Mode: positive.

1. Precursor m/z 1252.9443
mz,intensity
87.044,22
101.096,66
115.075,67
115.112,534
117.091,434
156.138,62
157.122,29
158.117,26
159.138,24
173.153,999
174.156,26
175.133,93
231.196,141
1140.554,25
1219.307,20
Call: Small ions: 173.153 C10H21O2+, 156.138 C9H18NO+, 117.091 C6H13O2+, 115.112 C7H15O+, 115.075 C6H11O2+, 101.096 C6H13O+. No formula scored well. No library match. Observed at 596 s.

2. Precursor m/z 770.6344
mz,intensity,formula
57.034,95,C3H5O+
57.070,819,C4H9+
59.049,711,C3H7O+
71.086,999,C5H11+
81.070,60,C6H9+
83.086,62,C6H11+
85.101,713,C6H13+
89.060,158,
95.085,66,C7H11+
97.101,97,C7H13+
99.117,96,C7H15+
109.101,62,C8H13+
111.117,58,C8H15+
117.091,247,C6H13O2+
133.086,96,
197.226,98,C14H29+
255.268,155,C17H35O+
313.310,228,C20H41O2+
Call: C41H88NO11+; most likely C41H84O11 as [M+NH4]+. No structure assigned. Observed at 597 s.
Candidates for C41H84O11 [M+NH4]+, with the chance of each: CCCCCCCCCCCCCCCOCC(C)OCC(C)OCC(C)OCC(C)OCC(C)OCC(C)OCCOCCOCCOCCO 0.08 | CCCCCCCCCCCCCCOCC(C)OCC(C)OCC(C)OCC(C)OCC(C)OCC(C)OCC(C)OCCOCCOCCO (in silico) 0.03 | something else 0.89

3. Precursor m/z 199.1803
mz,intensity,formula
66.034,49,C4H4N+
74.096,510,C4H12N+
81.070,33,
83.085,56,C6H11+
85.076,66,C4H9N2+
91.054,210,C7H7+
100.076,171,C5H10NO+
102.091,81,C5H12NO+
110.071,42,
117.959,46,
118.040,114,
136.051,113,
153.113,112,
158.154,999,C9H20NO+
159.066,225,
159.158,51,
160.074,124,
199.180,269,C11H23N2O+ precursor
Call: The ion is C11H23N2O+. This scan alone may not settle the call. Observed at 598 s.

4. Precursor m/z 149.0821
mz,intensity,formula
66.034,34,C4H4N+
67.029,635,C3H3N2+
68.032,15,
68.049,59,C4H6N+
81.045,39,C4H5N2+
83.060,17,
105.033,439,
107.060,141,C6H7N2+
108.057,66,
108.068,234,C6H8N2+•
109.076,78,C6H9N2+
110.084,67,
121.076,18,
122.071,220,C6H8N3+
123.091,16,
133.076,17,
140.082,79,
149.082,999,C7H9N4+ precursor
Call: C7H9N4+; most likely C7H8N4 as [M+H]+. No structure assigned. Observed at 599 s.
Candidates for C7H8N4 [M+H]+, with the chance of each: (4,6-Dimethylpyrimidin-2-yl)cyanamide, Cc1cc(C)nc(NC#N)n1 0.09 | (2,6-dimethylpyrimidin-4-yl)cyanamide, Cc1cc(NC#N)nc(C)n1 0.09 | 5,7-dimethyl-[1,2,4]triazolo[1,5-a]pyrimidine, Cc1cc(C)n2ncnc2n1 0.06 | something else 0.76

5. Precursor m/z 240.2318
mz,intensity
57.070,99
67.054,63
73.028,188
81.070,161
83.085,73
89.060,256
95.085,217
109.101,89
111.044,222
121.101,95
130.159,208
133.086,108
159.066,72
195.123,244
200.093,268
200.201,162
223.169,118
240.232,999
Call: Tentative composition C15H30NO+. Observed at 601 s.

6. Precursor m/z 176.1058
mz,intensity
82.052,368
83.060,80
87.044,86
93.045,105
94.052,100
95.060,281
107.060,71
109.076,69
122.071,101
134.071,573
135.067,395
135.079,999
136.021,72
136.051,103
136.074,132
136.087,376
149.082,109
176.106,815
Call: Small ions: 149.082 C7H9N4+, 136.087 C7H10N3+, 135.067 C6H7N4+, 134.071 C7H8N3+, 122.071 C6H8N3+, 109.076 C6H9N2+, 107.060 C6H7N2+. No formula scored well. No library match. Observed at 601 s.

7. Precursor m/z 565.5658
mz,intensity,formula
57.070,40,
281.295,309,C18H37N2+
282.278,999,C18H36NO+
283.283,105,
299.305,251,C18H39N2O+
309.326,357,C20H41N2+
310.310,944,C20H40NO+
311.314,99,
327.336,296,C20H43N2O+
565.558,231,
Call: Likely N-[2-(hexadecanoylamino)ethyl]octadecanamide, CCCCCCCCCCCCCCCCCC(=O)NCCNC(=O)CCCCCCCCCCCCCCC or a close isomer (C36H72N2O2, [M+H]+). Likely class: Fatty Acyls. Observed at 603 s.
Candidates for C36H72N2O2 [M+H]+, with the chance of each: N-[2-(hexadecanoylamino)ethyl]octadecanamide, CCCCCCCCCCCCCCCCCC(=O)NCCNC(=O)CCCCCCCCCCCCCCC 0.73 | something else 0.27

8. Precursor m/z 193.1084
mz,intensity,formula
59.061,96,C2H7N2+
70.065,139,C4H8N+
85.076,93,C4H9N2+
89.060,999,
97.076,127,C5H9N2+
109.076,102,C6H9N2+
110.071,174,C5H8N3+
111.092,229,C6H11N2+
112.087,239,C5H10N3+
124.087,97,C6H10N3+
130.086,97,
133.086,259,
136.087,287,C7H10N3+
149.082,110,C7H9N4+
151.097,171,C7H11N4+
152.118,111,
153.113,244,
177.113,138,
Call: Tentative composition C9H13N4O+. This ion alone may not settle the call. Observed at 605 s.

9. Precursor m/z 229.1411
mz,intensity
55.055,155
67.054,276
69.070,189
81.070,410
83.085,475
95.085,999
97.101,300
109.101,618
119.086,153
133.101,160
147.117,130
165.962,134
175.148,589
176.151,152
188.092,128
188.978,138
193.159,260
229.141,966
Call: No formula scored well. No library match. Observed at 606 s.

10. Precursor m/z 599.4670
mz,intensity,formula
57.034,25,
57.070,132,C4H9+
59.049,289,C3H7O+
71.086,129,C5H11+
81.070,114,C6H9+
85.101,46,C6H13+
89.060,193,
95.085,36,
107.085,38,
109.101,31,
117.091,94,C6H13O2+
133.086,102,
177.112,25,
371.225,27,
399.142,25,
411.362,999,C29H47O+
412.364,135,
599.469,27,C38H63O5+ precursor
Call: C38H63O5+; most likely C38H62O5 as [M+H]+. No structure assigned. Observed at 608 s.
Candidates for C38H62O5 [M+H]+, with the chance of each: CCC(CCC(C)C1CCC2C3C(=O)C=C4CC(OC(=O)CCCCCCCC(=O)O)CCC4(C)C3CCC12C)C(C)C (in silico) 0.13 | CCCCCCCCCCCCC=CC12C(=O)OC3(C)OC4(C)OC(=O)C(=CC1CCCCCCCCCCCC)C4C32 0.06 | something else 0.81

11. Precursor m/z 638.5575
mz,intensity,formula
57.034,60,C3H5O+
57.070,999,C4H9+
59.049,850,C3H7O+
71.086,937,C5H11+
83.085,118,C6H11+
85.101,681,C6H13+
97.101,105,C7H13+
99.117,177,C7H15+
113.132,103,C8H17+
117.091,285,C6H13O2+
197.226,61,C14H29+
255.268,139,C17H35O+
283.263,827,C18H35O2+
284.267,49,
311.294,709,C20H39O2+
312.296,50,
313.310,230,C20H41O2+
620.635,215,
Call: C35H76NO8+; most likely C35H72O8 as [M+NH4]+. No structure assigned. Observed at 608 s.
Candidates for C35H72O8 [M+NH4]+, with the chance of each: CCCCCCCCCCCCCCOCC(C)OCC(C)OCC(C)OCC(C)OCC(C)OCC(C)OCC(C)O (in silico) 0.16 | something else 0.84

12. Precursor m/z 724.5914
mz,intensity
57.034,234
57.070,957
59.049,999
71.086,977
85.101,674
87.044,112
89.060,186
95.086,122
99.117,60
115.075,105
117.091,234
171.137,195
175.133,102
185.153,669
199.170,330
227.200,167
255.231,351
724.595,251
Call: Small ions: 117.091 C6H13O2+, 115.075 C6H11O2+, 99.117 C7H15+, 95.086 C7H11+, 89.060 C4H9O2+, 87.044 C4H7O2+, 85.101 C6H13+, 71.086 C5H11+, 59.049 C3H7O+, 57.070 C4H9+, 57.034 C3H5O+. Tentative formulas, best first: C39H82NO10+ 0.14. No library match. Observed at 608 s.

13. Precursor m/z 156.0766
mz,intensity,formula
69.045,281,C3H5N2+
70.065,107,C4H8N+
72.081,103,C4H10N+
97.076,137,C5H9N2+
98.047,294,
98.096,128,
110.071,999,C5H8N3+
111.092,120,
112.087,127,C5H10N3+
113.107,67,
114.016,62,
114.066,79,C4H8N3O+
114.091,319,
114.103,217,
138.102,97,
139.074,246,C6H9N3O+•
139.123,67,
156.076,66,C6H10N3O2+ precursor
Call: [M+H]+ of C6H9N3O2; best candidate, uncertain: histidine, NC(Cc1c[nH]cn1)C(=O)O. Observed at 610 s.
Candidates for C6H9N3O2 [M+H]+, with the chance of each: histidine, NC(Cc1c[nH]cn1)C(=O)O 0.57 | something else 0.43

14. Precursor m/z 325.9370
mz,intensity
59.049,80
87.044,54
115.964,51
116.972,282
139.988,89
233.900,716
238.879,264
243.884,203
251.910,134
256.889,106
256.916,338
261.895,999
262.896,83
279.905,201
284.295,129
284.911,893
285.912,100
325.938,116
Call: Likely inorganic or metal-containing ion. Observed at 611 s.

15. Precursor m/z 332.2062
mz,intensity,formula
57.070,100,C4H9+
58.065,365,C3H8N+
59.049,58,C3H7O+
71.086,112,C5H11+
85.101,205,C6H13+
89.059,68,C4H9O2+
91.054,999,C7H7+
95.085,86,C7H11+
107.086,68,C8H11+
113.059,79,C6H9O2+
119.085,563,C9H11+
149.059,641,C9H9O2+
192.228,69,
212.239,58,
239.892,93,
240.268,866,
267.887,315,
290.904,341,
Call: Tentative composition C16H30NO6+. This spectrum alone may not be enough to confirm it. Observed at 611 s.

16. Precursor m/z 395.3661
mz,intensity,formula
57.070,164,C4H9+
69.070,132,C5H9+
71.086,163,C5H11+
81.070,310,C6H9+
83.085,83,C6H11+
85.101,124,C6H13+
95.085,184,C7H11+
97.101,117,C7H13+
105.070,94,C8H9+
107.085,110,C8H11+
109.101,144,C8H13+
131.086,86,C10H11+
133.101,225,C10H13+
145.101,336,C11H13+
147.117,204,C11H15+
159.117,342,C12H15+
173.133,123,C13H17+
395.367,999,C29H47+ precursor
Call: C29H47+; most likely C29H50O2 as [M+H-2H2O]+. No structure assigned. Observed at 611 s.

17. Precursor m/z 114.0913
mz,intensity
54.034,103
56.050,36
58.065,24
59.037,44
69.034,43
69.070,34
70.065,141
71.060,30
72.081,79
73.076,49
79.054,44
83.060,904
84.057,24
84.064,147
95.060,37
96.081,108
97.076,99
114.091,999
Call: C6H12NO+; most likely C6H11NO as [M+H]+. No structure assigned. Observed at 612 s.

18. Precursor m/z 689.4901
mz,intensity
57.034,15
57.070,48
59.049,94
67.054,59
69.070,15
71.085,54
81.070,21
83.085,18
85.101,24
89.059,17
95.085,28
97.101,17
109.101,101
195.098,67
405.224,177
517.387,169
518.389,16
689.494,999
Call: Small ions: 109.101 C8H13+, 97.101 C7H13+, 95.085 C7H11+, 89.059 C4H9O2+, 85.101 C6H13+, 83.085 C6H11+, 81.070 C6H9+, 71.085 C5H11+, 69.070 C5H9+, 67.054 C5H7+, 59.049 C3H7O+, 57.070 C4H9+, 57.034 C3H5O+. No formula scored well. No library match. Observed at 613 s.

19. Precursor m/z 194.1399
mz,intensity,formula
70.065,277,C4H8N+
83.060,247,C4H7N2+
85.076,199,C4H9N2+
89.060,645,
97.076,215,C5H9N2+
109.076,276,C6H9N2+
110.071,481,C5H8N3+
111.091,491,C6H11N2+
112.087,455,C5H10N3+
124.087,222,C6H10N3+
125.060,324,
136.087,690,C7H10N3+
151.097,513,C7H11N4+
152.118,379,C8H14N3+
153.054,589,
153.113,573,C7H13N4+
177.113,386,
194.140,999,C9H16N5+ precursor
Call: Tentative composition C9H16N5+. Observed at 614 s.

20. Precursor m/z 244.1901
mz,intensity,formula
69.070,75,C5H9+
81.070,143,C6H9+
83.085,162,C6H11+
95.085,109,C7H11+
97.101,136,C7H13+
107.085,91,C8H11+
121.101,112,C9H13+
161.082,268,
163.148,242,C12H19+
179.093,125,
180.174,234,C12H22N+
181.159,166,C12H21O+
198.186,72,C12H24NO+
202.109,440,
203.112,86,
220.119,302,
221.122,62,
226.180,999,C13H24NO2+
Call: C13H26NO3+; most likely C13H25NO3 as [M+H]+. No structure assigned. Observed at 615 s.
Candidates for C13H25NO3 [M+H]+, with the chance of each: 13-amino-13-oxotridecanoic acid, NC(=O)CCCCCCCCCCCC(=O)O (in silico) 0.13 | 12-formamidododecanoic acid, O=CNCCCCCCCCCCCC(=O)O 0.03 | something else 0.84

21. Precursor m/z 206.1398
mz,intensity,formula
73.065,563,
97.076,220,C5H9N2+
112.087,231,C5H10N3+
115.964,443,
116.053,378,
122.071,284,C6H8N3+
123.092,211,C7H11N2+
124.087,388,C6H10N3+
137.082,351,C6H9N4+
148.087,379,C8H10N3+
156.990,275,
163.098,342,C8H11N4+
164.092,329,C7H10N5+
165.077,293,
165.113,999,C8H13N4+
189.113,288,C10H13N4+
191.143,222,
206.140,931,C10H16N5+ precursor
Call: The ion is C10H16N5+. This scan alone may not settle the call. Observed at 617 s.

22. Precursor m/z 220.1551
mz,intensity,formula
87.044,153,
97.076,137,C5H9N2+
109.076,145,C6H9N2+
110.071,198,C5H8N3+
111.092,195,C6H11N2+
112.087,229,C5H10N3+
136.087,237,C7H10N3+
137.082,594,C6H9N4+
138.102,143,C7H12N3+
151.097,110,C7H11N4+
161.082,132,C8H9N4+
162.102,129,C9H12N3+
177.113,242,
178.109,386,C8H12N5+
179.093,999,
179.128,182,
203.128,153,C11H15N4+
220.155,450,C11H18N5+ precursor
Call: Tentative composition C11H18N5+. Observed at 619 s.

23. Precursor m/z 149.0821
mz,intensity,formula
66.034,31,
67.029,999,C3H3N2+
68.033,28,
68.050,45,C4H6N+
81.045,29,
105.033,300,
107.060,118,C6H7N2+
108.056,55,C5H6N3+
108.068,184,C6H8N2+•
109.076,63,C6H9N2+
110.084,40,
122.071,184,C6H8N3+
140.082,62,
149.082,659,C7H9N4+ precursor
Call: C7H9N4+; most likely C7H8N4 as [M+H]+. No structure assigned. Observed at 621 s.
Candidates for C7H8N4 [M+H]+, with the chance of each: (4,6-Dimethylpyrimidin-2-yl)cyanamide, Cc1cc(C)nc(NC#N)n1 0.09 | (2,6-dimethylpyrimidin-4-yl)cyanamide, Cc1cc(NC#N)nc(C)n1 0.09 | 5,7-dimethyl-[1,2,4]triazolo[1,5-a]pyrimidine, Cc1cc(C)n2ncnc2n1 0.06 | something else 0.76

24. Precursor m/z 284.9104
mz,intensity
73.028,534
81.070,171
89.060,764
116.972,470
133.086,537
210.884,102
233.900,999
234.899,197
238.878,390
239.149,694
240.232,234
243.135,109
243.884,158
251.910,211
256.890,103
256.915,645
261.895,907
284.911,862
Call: Likely inorganic or metal-containing ion. Observed at 621 s.

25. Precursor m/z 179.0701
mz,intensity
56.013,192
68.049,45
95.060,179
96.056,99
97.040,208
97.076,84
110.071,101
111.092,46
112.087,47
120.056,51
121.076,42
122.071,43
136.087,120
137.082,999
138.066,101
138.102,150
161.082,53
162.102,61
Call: Tentative composition C10H11O3+. This spectrum alone may not be enough to confirm it. Some main peaks are unassigned, so the spectrum may be mixed. Observed at 621 s.

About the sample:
Source given for the study: built environment
Mass spectrometer: Q Exactive
Material: metal surface swab
Extract: 50% ethanol
Setting: office building
Method: C18 positive ESI Q Exactive Plus
Surface location: garbage_can
Title: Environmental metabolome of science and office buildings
